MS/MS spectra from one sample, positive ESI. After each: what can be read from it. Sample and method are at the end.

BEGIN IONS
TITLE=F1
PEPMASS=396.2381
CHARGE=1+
57.070 7 C4H9+
74.097 100 C4H12N+
143.086 18 C11H11+
155.107 6 C9H15O2+
222.949 10
END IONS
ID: Tentative composition C21H34NO6+. Observed at 8.7 min.

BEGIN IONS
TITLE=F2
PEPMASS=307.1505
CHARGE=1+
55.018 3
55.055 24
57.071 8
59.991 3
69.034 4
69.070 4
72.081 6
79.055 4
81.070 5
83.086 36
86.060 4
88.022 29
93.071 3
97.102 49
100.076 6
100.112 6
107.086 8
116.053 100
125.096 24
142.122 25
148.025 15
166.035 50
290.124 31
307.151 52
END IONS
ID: Neutral losses: NH3 to 290.124. Ranked ion formulas (unconfirmed): C13H27N2O2S2+ (score 0.73, explains 78%). If right, neutral C13H26N2O2S2, [M+H]+. Under C13H27N2O2S2+: fragment formulas: 166.035 C5H12NOS2+, 148.025 C5H10NS2+, 142.122 C8H16NO+, 125.096 C8H13O+, 116.053 C5H10NS+, 107.086 C8H11+, 100.112 C6H14N+, 100.076 C5H10NO+, 97.102 C7H13+, 88.022 C3H6NS+, 86.060 C4H8NO+, 83.086 C6H11+, 81.070 C6H9+, 72.081 C4H10N+, 69.070 C5H9+, 57.071 C4H9+, 55.055 C4H7+. Observed at 8.7 min.

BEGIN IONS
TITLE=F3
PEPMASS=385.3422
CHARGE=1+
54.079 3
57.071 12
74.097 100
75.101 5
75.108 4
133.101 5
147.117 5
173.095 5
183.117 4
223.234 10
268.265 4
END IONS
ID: Ranked ion formulas (unconfirmed): C22H45N2O3+ (score 0.55, explains 49%). If right, neutral C22H44N2O3, [M+H]+. Under C22H45N2O3+: fragments: 268.265 C17H34NO+, 147.117 C11H15+, 133.101 C10H13+, 74.097 C4H12N+, 57.071 C4H9+. Observed at 8.7 min.

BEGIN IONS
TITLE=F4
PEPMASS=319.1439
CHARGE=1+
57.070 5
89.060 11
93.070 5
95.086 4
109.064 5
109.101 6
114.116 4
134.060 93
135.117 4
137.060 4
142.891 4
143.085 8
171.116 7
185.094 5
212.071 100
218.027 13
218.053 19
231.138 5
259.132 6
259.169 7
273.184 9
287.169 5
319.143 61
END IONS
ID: Ranked ion formulas (unconfirmed): C20H19N2O2+ (score 0.59, explains 56%). If right, neutral C20H18N2O2, [M+H]+. Under C20H19N2O2+: fragments: 212.071 C13H10NO2+, 143.085 C11H11+, 137.060 C8H9O2+, 134.060 C8H8NO+, 109.101 C8H13+, 109.064 C7H9O+, 95.086 C7H11+, 93.070 C7H9+, 57.070 C4H9+. Observed at 8.6 min.

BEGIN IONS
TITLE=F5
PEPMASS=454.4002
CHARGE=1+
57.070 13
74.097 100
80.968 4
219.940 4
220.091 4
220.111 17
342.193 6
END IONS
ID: Ranked ion formulas (unconfirmed): C26H52N3O3+ (score 0.51, explains 52%). If right, neutral C26H51N3O3, [M+H]+. Under C26H52N3O3+: fragments: 74.097 C4H12N+, 57.070 C4H9+. Observed at 8.7 min.

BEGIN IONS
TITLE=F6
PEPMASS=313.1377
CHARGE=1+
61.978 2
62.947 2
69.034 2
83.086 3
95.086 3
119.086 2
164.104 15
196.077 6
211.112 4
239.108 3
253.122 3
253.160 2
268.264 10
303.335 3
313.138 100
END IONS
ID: Fragments with one fitting formula: 119.086 C9H11+, 95.086 C7H11+, 83.086 C6H11+. Observed at 8.7 min.

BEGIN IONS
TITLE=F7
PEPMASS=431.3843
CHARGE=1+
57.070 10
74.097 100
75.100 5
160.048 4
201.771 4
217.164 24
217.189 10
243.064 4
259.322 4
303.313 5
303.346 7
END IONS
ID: Fragments with one fitting formula: 74.097 C4H12N+, 57.070 C4H9+. Ranked ion formulas (unconfirmed): C24H51N2O4+ (score 0.37, explains 42%). Observed at 8.6 min.

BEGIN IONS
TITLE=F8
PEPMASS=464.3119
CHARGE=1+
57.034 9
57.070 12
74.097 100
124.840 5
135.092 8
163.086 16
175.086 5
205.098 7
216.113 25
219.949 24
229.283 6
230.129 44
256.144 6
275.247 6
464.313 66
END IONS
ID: Fragments with one fitting formula: 135.092 C8H11N2+, 74.097 C4H12N+, 57.070 C4H9+. Observed at 8.8 min.

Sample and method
Source given for the study: environmental samples
Instrument: Q Exactive
Method: LC-MS/MS positive mode, Q Exactive
Material: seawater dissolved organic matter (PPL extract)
Setting: shipboard incubation experiment
Dataset: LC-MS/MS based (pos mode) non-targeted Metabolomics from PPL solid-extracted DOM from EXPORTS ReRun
